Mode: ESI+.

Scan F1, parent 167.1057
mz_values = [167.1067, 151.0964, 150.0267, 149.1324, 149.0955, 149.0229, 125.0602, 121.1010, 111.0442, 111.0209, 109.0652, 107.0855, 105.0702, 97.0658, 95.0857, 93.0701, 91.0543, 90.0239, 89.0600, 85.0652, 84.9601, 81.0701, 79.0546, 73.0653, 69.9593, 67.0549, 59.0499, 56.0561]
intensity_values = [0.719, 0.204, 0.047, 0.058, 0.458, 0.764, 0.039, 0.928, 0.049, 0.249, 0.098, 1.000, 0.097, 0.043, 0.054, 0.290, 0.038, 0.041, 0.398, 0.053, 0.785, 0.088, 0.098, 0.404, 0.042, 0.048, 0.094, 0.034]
label = ["C10H15O2+ precursor", "", "", "", "C10H13O+", "", "", "C9H13+", "C6H7O2+", "", "C7H9O+", "C8H11+", "C8H9+", "", "C7H11+", "C7H9+", "", "", "", "C5H9O+", "", "C6H9+", "C6H7+", "C4H9O+", "", "C5H7+", "C3H7O+", ""]
ID: Ion C10H15O2+, likely [M+H]+ of C10H14O2; structure open. Estimated probability 0.80. tR 8.8 min.
Possible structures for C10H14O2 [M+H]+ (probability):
C=C(C)C1CC(=O)C2(C)OC2C1 (18%)
Nepetalactone, CC1=COC(=O)C2C(C)CCC12 (11%)
Wine lactone, CC1=CC2OC(=O)C(C)C2CC1 (7%)
something else (64%)

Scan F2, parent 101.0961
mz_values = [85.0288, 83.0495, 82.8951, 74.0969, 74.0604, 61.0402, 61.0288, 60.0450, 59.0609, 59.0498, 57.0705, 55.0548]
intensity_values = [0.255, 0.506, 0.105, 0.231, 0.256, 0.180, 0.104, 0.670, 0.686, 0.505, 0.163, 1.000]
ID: Ion C6H13O+, likely [M+H]+ of C6H12O; structure open. tR 8.9 min.

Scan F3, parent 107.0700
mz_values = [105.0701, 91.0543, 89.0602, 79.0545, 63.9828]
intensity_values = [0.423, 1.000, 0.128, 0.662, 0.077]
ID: Ion formula C4H11O3+; adduct and structure open. Some main peaks are unassigned, so the spectrum may be mixed. tR 8.8 min.

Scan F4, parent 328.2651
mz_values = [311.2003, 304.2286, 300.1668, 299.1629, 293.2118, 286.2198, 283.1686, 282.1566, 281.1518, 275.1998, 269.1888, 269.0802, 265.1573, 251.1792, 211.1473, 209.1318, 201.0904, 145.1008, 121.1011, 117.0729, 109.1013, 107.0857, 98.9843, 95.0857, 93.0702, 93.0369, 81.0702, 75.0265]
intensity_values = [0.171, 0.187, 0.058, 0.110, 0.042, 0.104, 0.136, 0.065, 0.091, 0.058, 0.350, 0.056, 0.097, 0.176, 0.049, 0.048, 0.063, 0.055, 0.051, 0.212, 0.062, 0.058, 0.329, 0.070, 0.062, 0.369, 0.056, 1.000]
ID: Precursor loses C3H6 to 286.2198. Fragments with one fitting formula: 145.1008 C11H13+, 121.1011 C9H13+, 109.1013 C8H13+, 107.0857 C8H11+, 95.0857 C7H11+, 93.0702 C7H9+, 81.0702 C6H9+. tR 8.9 min.

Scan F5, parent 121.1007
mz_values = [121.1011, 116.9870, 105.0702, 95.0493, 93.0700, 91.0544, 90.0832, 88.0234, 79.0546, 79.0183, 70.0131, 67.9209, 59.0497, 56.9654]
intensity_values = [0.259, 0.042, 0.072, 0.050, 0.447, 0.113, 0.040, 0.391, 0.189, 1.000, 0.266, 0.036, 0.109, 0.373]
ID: Ion formula C9H13+; adduct and structure open. This scan alone may not settle the call. Some main peaks are unassigned, so the spectrum may be mixed. tR 8.8 min.

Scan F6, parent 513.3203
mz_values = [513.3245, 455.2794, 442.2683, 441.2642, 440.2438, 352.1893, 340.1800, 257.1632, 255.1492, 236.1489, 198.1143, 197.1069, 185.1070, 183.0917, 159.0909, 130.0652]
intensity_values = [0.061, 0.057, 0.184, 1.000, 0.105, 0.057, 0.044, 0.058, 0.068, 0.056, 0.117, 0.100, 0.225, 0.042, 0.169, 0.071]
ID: Fragments with one fitting formula: 159.0909 C10H11N2+, 130.0652 C9H8N+. Commonly read as 159.0909 (tryptophan immonium), though other structures fit. tR 8.7 min.

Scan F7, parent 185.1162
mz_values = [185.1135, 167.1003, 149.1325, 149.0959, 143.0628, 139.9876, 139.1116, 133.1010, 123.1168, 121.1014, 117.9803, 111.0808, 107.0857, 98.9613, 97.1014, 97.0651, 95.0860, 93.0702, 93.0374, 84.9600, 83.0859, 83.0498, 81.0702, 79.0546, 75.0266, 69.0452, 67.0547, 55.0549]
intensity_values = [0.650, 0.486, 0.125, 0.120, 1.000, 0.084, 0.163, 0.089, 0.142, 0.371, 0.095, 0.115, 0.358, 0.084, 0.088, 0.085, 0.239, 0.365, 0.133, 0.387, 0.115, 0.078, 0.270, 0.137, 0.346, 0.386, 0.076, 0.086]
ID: Precursor loses 2 H2O to 149.0959, CH2O2 to 139.1116, CH2O2 + H2O to 121.1014. Fragments with one fitting formula: 139.1116 C9H15O+, 133.1010 C10H13+, 123.1168 C9H15+, 121.1014 C9H13+, 111.0808 C7H11O+, 107.0857 C8H11+, 97.1014 C7H13+, 97.0651 C6H9O+, 95.0860 C7H11+, 93.0702 C7H9+, 83.0859 C6H11+, 81.0702 C6H9+, 79.0546 C6H7+, 67.0547 C5H7+, 55.0549 C4H7+. tR 8.8 min.

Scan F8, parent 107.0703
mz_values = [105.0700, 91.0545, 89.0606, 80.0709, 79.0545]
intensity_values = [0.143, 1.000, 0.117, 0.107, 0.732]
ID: Ion formula C4H11O3+; adduct and structure open. Some main peaks are unassigned, so the spectrum may be mixed. tR 9.0 min.

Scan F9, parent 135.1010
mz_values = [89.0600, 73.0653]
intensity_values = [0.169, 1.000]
label = ["C4H9O2+", "C4H9O+ from *CCOCC"]
ID: Likely 2-(2-Ethoxyethoxy)ethanol, CCOCCOCCO (C6H14O3, [M+H]+). Likely class: Organooxygen compounds. Estimated probability 0.80. tR 8.7 min.
Possible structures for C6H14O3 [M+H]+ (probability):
2-(2-Ethoxyethoxy)ethanol, CCOCCOCCO (80%)
something else (20%)

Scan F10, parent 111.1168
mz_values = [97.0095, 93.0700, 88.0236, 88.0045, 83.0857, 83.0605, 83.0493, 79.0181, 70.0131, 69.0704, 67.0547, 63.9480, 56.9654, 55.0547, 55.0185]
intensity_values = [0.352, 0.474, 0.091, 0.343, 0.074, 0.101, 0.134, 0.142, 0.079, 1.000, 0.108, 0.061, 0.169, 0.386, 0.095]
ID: Ion formula C8H15+; adduct and structure open. tR 8.8 min.

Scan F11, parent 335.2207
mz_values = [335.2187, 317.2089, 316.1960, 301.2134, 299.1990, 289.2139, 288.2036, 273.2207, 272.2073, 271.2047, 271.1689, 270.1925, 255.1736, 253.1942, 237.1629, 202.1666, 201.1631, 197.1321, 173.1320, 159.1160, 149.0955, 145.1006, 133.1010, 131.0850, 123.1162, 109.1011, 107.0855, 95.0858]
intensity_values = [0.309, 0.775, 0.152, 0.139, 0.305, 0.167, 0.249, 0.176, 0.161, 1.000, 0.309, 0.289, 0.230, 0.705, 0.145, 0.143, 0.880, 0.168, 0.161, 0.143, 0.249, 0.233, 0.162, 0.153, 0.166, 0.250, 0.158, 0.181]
label = ["C20H31O4+ precursor", "", "", "", "C20H27O2+", "", "", "C19H29O+", "", "C19H27O+", "C18H23O2+", "", "C18H23O+", "C19H25+", "C18H21+", "", "C15H21+", "", "C13H17+", "C12H15+", "C10H13O+", "C11H13+", "C10H13+", "C10H11+", "C9H15+", "C8H13+", "C8H11+", "C7H11+"]
ID: Ion C20H31O4+, likely [M+H]+ of C20H30O4; structure open. Estimated probability 0.88. tR 8.8 min.
Possible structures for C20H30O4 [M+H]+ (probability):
CC(C)C1(O)C=C2C(=O)CC3C(C)(C(=O)O)CCCC3(C)C2CC1 (14%)
C=CC1(C)CC(O)C2(CCC3C(C)(C(=O)O)CCCC3(C)C2=O)C1 (7%)
C=C1C(O)C23CCC4C(C)(C(=O)O)CCCC4(C)C2CCC1(O)C3 (6%)
9,13-Epidioxy-8(14)-abieten-18-oic acid, CC(C)C12C=C3CCC4C(C)(C(=O)O)CCCC4(C)C3(CC1)OO2 (6%)
CC(C)C1=CC23CCC4C(C)(C(=O)O)CCCC4(C)C2CC1OO3 (3%)
something else (64%)

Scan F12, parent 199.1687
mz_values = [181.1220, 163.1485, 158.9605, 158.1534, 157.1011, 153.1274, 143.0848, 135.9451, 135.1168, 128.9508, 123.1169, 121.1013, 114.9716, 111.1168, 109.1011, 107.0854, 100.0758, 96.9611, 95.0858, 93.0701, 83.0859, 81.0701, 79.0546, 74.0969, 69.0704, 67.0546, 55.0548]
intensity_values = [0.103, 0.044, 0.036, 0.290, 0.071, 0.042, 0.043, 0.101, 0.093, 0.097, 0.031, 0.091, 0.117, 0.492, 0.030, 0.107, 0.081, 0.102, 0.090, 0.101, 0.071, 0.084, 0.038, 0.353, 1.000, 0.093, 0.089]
label = ["", "C12H19+", "", "", "", "C10H17O+", "", "", "C10H15+", "", "", "C9H13+", "", "C8H15+", "", "C8H11+", "", "", "C7H11+", "C7H9+", "C6H11+", "C6H9+", "", "", "C5H9+", "C5H7+", "C4H7+"]
ID: Ion C12H23O2+, likely [M+H]+ of C12H22O2; structure open. Estimated probability 0.87. tR 8.9 min.

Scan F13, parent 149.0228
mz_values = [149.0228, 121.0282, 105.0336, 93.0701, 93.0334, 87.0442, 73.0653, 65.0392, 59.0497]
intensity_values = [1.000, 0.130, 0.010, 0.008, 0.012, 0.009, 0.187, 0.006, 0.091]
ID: Ion formula C8H5O3+; adduct and structure open. tR 8.8 min.

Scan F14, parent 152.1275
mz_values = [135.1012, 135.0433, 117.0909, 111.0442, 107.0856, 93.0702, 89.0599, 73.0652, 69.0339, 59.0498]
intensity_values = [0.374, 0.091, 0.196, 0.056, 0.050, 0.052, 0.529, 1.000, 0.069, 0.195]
label = ["C6H15O3+", "", "C6H13O2+", "", "", "", "C4H9O2+", "C4H9O+ from *CCOCC", "C4H5O+", "C3H7O+"]
ID: Likely 2-(2-Ethoxyethoxy)ethanol, CCOCCOCCO (C6H14O3, [M+NH4]+). Likely class: Organooxygen compounds. Estimated probability 0.77. tR 8.8 min.
Possible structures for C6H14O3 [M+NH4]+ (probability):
2-(2-Ethoxyethoxy)ethanol, CCOCCOCCO (77%)
something else (23%)

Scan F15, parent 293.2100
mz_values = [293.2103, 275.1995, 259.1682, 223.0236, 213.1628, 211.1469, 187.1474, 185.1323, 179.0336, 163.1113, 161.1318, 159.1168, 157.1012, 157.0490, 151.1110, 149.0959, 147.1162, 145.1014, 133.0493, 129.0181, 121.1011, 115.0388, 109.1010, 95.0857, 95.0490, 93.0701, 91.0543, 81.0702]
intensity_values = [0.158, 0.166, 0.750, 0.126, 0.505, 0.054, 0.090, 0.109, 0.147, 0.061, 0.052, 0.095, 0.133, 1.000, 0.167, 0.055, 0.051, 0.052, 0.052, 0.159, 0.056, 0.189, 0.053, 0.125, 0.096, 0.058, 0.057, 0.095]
label = ["C18H29O3+ precursor", "C18H27O2+", "C17H23O2+", "", "C16H21+", "C16H19+", "C14H19+", "", "", "C11H15O+", "C12H17+", "C12H15+", "C12H13+", "", "C10H15O+", "C10H13O+", "C11H15+", "C11H13+", "", "", "C9H13+", "C5H7O3+", "C8H13+", "C7H11+", "C6H7O+", "C7H9+", "C7H7+", "C6H9+"]
ID: Tentative composition C18H29O3+. Estimated probability 0.78. tR 8.8 min.

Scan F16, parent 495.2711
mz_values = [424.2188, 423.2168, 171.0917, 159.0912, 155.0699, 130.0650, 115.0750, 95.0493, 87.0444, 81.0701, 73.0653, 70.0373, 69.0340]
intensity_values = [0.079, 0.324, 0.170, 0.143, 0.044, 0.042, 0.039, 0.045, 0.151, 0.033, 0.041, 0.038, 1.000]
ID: Fragments with one fitting formula: 171.0917 C11H11N2+, 159.0912 C10H11N2+, 87.0444 C4H7O2+, 69.0340 C4H5O+. tR 8.8 min.

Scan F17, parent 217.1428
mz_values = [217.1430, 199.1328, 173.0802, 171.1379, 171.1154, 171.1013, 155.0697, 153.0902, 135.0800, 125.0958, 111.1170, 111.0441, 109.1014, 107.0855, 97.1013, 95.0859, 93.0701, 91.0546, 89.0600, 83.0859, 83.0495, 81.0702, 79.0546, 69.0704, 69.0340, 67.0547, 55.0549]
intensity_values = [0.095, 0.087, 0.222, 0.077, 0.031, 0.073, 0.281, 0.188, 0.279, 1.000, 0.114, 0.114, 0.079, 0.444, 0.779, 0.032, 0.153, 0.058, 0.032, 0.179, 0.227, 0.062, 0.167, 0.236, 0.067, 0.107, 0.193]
label = ["C11H21O4+ precursor", "C11H19O3+", "C8H13O4+", "C10H19O2+", "", "C9H15O3+", "C8H11O3+", "C9H13O2+", "C9H11O+", "C8H13O+", "C8H15+", "C6H7O2+", "C8H13+", "C8H11+", "C7H13+", "", "C7H9+", "C7H7+", "", "C6H11+", "C5H7O+", "C6H9+", "C6H7+", "C5H9+", "C4H5O+", "C5H7+", "C4H7+"]
ID: Tentatively 10-Methoxy-10-oxodecanoic acid, COC(=O)CCCCCCCCC(=O)O or a related isomer (C11H20O4, [M+H]+). Estimated probability 0.51. tR 8.8 min.

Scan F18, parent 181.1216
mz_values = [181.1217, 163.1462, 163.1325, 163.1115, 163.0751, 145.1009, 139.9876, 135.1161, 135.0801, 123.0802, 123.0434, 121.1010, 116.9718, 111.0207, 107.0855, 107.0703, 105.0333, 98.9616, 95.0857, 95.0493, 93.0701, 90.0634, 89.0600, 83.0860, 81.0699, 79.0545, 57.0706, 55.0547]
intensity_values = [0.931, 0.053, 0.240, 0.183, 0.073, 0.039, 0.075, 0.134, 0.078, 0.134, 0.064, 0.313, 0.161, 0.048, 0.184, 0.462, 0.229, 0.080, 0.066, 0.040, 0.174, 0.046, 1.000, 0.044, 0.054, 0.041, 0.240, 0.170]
label = ["C11H17O2+ precursor", "", "", "C11H15O+", "", "", "", "C10H15+", "C9H11O+", "C8H11O+", "C7H7O2+", "C9H13+", "", "", "C8H11+", "", "", "", "C7H11+", "", "C7H9+", "", "", "C6H11+", "C6H9+", "C6H7+", "C4H9+", "C4H7+"]
ID: Ion C11H17O2+, likely [M+H]+ of C11H16O2; structure open. Estimated probability 0.81. tR 8.8 min.
Possible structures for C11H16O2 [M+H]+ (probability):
Dihydroactinidiolide, CC1(C)CCCC2(C)OC(=O)C=C12 (6%)
CC1=C(C)C2(C)CC(=O)OC2(C)C1 (5%)
something else (89%)

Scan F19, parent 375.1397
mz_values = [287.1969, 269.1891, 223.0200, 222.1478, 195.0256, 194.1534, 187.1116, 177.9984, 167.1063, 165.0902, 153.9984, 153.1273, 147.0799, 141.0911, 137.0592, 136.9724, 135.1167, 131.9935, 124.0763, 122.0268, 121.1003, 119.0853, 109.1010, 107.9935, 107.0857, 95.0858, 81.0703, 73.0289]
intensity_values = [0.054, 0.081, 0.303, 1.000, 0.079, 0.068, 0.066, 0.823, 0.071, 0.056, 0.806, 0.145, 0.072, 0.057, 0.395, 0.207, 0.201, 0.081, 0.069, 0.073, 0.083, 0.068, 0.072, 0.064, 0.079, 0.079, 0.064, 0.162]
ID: Fragments with one fitting formula: 153.1273 C10H17O+, 141.0911 C8H13O2+, 135.1167 C10H15+, 124.0763 C7H10NO+, 119.0853 C9H11+, 109.1010 C8H13+, 107.0857 C8H11+, 95.0858 C7H11+, 81.0703 C6H9+, 73.0289 C3H5O2+. Candidate ion formulas, none certain: C16H27N2O4S2+, score 0.39. tR 8.7 min.

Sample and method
Organisms in the study include: Bacteria, Fungi
Mass spectrometer: Q Exactive Plus
Study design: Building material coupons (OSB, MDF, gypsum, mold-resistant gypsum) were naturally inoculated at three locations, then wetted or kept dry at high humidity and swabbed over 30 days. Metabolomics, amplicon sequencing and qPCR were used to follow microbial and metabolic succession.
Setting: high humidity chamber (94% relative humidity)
Material: building material coupon swab
Study: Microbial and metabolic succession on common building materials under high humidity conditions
Keywords: metabolomics, built environment
MassIVE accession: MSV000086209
